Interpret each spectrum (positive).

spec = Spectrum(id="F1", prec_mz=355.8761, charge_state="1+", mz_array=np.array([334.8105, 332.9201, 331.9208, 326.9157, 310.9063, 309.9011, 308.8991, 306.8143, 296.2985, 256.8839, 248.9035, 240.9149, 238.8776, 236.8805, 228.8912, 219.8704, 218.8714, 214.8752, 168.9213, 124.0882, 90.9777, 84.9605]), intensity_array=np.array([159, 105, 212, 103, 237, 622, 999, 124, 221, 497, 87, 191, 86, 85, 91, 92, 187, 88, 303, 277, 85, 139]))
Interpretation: Likely inorganic or metal-containing ion. (p = 0.80). RT 472 s.

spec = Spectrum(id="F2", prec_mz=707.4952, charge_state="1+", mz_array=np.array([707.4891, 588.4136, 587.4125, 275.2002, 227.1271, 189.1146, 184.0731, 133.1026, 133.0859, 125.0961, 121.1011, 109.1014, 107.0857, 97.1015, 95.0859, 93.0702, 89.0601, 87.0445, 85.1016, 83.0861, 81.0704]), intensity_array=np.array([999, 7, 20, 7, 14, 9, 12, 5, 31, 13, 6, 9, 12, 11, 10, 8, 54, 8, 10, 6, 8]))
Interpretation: By mass alone: 133.0859 C6H13O3+, 121.1011 C9H13+, 109.1014 C8H13+, 107.0857 C8H11+, 97.1015 C7H13+, 95.0859 C7H11+, 93.0702 C7H9+, 89.0601 C4H9O2+, 87.0445 C4H7O2+, 85.1016 C6H13+, 83.0861 C6H11+, 81.0704 C6H9+. Often a marker: 133.0859 (polyethylene glycol unit), 89.0601 (polyethylene glycol unit); isomers are possible. Ranked ion formulas (unconfirmed): C36H72N2O9P+ 0.20; C38H67N4O8+ 0.09. RT 330 s.

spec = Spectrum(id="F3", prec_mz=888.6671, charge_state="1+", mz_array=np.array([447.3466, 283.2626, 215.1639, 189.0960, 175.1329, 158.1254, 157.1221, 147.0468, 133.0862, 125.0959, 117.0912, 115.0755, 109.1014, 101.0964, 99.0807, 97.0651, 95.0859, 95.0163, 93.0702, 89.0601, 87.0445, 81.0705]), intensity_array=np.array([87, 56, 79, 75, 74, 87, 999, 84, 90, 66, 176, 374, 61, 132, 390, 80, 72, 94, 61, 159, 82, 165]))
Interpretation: By mass alone: 157.1221 C9H17O2+, 133.0862 C6H13O3+, 117.0912 C6H13O2+, 115.0755 C6H11O2+, 109.1014 C8H13+, 101.0964 C6H13O+, 99.0807 C6H11O+, 97.0651 C6H9O+, 95.0859 C7H11+, 93.0702 C7H9+, 89.0601 C4H9O2+, 87.0445 C4H7O2+, 81.0705 C6H9+. Often a marker: 89.0601 (polyethylene glycol unit); isomers are possible. RT 344 s.

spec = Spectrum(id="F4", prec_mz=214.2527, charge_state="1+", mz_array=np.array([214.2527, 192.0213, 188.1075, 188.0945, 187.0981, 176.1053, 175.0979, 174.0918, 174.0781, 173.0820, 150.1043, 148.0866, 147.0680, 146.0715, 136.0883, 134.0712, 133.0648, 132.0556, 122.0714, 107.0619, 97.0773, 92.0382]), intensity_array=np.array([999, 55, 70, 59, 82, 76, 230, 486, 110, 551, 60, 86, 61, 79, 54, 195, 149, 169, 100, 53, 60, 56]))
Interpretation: Ion formula probably C14H32N+. Much of the strong signal is not assigned to this ion. RT 411 s.

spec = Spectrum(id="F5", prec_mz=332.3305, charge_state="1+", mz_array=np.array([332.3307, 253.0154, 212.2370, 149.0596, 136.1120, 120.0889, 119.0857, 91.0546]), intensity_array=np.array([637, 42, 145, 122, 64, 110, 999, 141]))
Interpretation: [M]+ of C23H42N; probably dodecyl-[(4-ethylphenyl)methyl]-dimethylazanium, CCCCCCCCCCCC[N+](C)(C)Cc1ccc(CC)cc1 or a near isomer. (p = 0.70). RT 321 s.
Ranked candidates for C23H42N [M]+: dodecyl-[(4-ethylphenyl)methyl]-dimethylazanium, CCCCCCCCCCCC[N+](C)(C)Cc1ccc(CC)cc1 (0.70); other (0.30)
Peaks: m/z 91.0546 C7H7+; m/z 119.0857 C9H11+; m/z 136.1120 C9H14N+; m/z 212.2370 C14H30N+; m/z 332.3307 C23H42N+ (precursor)

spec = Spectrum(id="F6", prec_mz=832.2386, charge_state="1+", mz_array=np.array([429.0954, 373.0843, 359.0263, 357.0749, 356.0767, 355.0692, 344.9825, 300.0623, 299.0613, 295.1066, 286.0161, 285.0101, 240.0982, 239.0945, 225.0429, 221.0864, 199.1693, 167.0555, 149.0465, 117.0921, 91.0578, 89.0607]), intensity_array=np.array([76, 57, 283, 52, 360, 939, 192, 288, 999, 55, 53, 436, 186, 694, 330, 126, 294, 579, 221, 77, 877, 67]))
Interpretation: Likely siloxane background ion. (p = 0.95). RT 413 s.

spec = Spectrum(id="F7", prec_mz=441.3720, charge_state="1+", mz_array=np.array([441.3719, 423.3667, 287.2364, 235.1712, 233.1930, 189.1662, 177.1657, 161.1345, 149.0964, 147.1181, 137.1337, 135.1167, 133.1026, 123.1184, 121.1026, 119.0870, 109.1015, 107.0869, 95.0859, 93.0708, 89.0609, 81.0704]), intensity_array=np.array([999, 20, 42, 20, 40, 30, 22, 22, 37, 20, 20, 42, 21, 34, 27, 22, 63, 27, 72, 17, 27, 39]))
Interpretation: Composition C30H49O2+; not identified further. A better scan would help confirm this. RT 366 s.

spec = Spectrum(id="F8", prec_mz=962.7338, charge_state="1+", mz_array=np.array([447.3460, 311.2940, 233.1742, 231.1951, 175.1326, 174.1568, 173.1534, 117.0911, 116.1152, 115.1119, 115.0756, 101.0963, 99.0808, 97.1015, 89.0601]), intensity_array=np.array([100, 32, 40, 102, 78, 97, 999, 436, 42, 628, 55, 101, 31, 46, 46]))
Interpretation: Ion formula probably C49H104NO16+. (p = 0.50). RT 360 s.
Ranked candidates for C49H100O16 [M+NH4]+: CCCCOCC(C)OCC(C)OCC(C)OCC(C)OCC(C)OCC(C)OCC(C)OCC(C)OCC(C)OCC(C)OCC(C)OCC(C)OCC(C)OCC(C)OCC(C)O (in silico) (0.13); other (0.87)
Peaks: m/z 89.0601 C4H9O2+; m/z 97.1015 C7H13+; m/z 101.0963 C6H13O+; m/z 115.0756 C6H11O2+; m/z 115.1119 C7H15O+; m/z 117.0911 C6H13O2+; m/z 173.1534 C10H21O2+; m/z 175.1326 C9H19O3+; m/z 231.1951 C13H27O3+; m/z 447.3460 C28H47O4+

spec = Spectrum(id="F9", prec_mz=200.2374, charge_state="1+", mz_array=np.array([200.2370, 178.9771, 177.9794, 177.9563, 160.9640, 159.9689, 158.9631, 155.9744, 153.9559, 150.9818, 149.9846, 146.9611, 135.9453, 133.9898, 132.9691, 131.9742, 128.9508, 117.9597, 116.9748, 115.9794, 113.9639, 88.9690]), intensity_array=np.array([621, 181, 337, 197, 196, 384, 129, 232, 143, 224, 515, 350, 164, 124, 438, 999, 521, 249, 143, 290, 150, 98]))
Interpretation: Ion formula probably C13H30N+. The call may need more than this one scan. Much of the strong signal is not assigned to this ion. RT 472 s.

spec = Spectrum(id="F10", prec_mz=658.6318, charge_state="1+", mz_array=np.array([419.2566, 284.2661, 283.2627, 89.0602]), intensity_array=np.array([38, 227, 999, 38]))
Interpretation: Ranked ion formulas (unconfirmed): C40H84NO5+ 0.31. RT 427 s.

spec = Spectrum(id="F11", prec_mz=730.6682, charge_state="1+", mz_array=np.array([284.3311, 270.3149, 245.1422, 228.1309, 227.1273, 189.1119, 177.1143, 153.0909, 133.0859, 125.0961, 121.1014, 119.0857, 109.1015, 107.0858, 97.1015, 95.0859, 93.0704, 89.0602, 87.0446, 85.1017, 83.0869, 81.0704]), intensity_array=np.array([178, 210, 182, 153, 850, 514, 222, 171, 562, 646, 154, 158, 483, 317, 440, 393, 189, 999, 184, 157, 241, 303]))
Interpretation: By mass alone: 133.0859 C6H13O3+, 121.1014 C9H13+, 119.0857 C9H11+, 109.1015 C8H13+, 107.0858 C8H11+, 97.1015 C7H13+, 95.0859 C7H11+, 93.0704 C7H9+, 89.0602 C4H9O2+, 87.0446 C4H7O2+, 85.1017 C6H13+, 81.0704 C6H9+. Often a marker: 133.0859 (polyethylene glycol unit), 89.0602 (polyethylene glycol unit); isomers are possible. RT 325 s.

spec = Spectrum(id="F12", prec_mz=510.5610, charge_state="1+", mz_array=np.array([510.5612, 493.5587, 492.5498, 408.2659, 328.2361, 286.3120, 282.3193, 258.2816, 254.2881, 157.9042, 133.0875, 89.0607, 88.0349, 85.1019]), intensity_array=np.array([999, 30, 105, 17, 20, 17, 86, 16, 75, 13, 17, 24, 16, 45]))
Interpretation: Losses from the precursor: H2O to 492.5498. By mass alone: 85.1019 C6H13+. RT 447 s.

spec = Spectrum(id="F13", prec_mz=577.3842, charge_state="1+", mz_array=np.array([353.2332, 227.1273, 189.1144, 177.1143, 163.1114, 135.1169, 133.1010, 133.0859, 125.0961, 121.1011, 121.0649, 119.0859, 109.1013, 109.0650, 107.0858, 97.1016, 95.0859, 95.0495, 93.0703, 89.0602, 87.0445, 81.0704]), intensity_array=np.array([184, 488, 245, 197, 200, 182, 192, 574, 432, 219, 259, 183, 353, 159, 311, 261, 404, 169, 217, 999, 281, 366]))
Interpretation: Ranked ion formulas (unconfirmed): C32H53N2O7+ 0.54. Assuming C32H53N2O7+: main product ions: 353.2332 C20H33O5+, 227.1273 C12H19O4+, 163.1114 C11H15O+, 135.1169 C10H15+, 133.1010 C10H13+, 121.1011 C9H13+, 121.0649 C8H9O+, 119.0859 C9H11+, 109.1013 C8H13+, 109.0650 C7H9O+, 107.0858 C8H11+, 97.1016 C7H13+, 95.0859 C7H11+, 95.0495 C6H7O+, 93.0703 C7H9+, 87.0445 C4H7O2+, 81.0704 C6H9+. RT 312 s.

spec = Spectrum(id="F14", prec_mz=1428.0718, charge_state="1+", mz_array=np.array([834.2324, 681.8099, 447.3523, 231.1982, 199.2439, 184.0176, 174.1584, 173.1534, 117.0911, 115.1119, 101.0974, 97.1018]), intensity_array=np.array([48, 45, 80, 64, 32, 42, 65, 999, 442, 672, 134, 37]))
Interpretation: By mass alone: 117.0911 C6H13O2+, 115.1119 C7H15O+. RT 451 s.

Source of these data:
Organism or sample type: Homo sapiens
Mass spectrometer: Q Exactive
Study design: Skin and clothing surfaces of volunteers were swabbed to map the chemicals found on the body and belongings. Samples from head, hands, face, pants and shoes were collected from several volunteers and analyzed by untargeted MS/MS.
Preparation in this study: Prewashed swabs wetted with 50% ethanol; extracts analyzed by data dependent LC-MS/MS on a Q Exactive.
Extract: 50% ethanol swab
Material: skin and surface swab
Project: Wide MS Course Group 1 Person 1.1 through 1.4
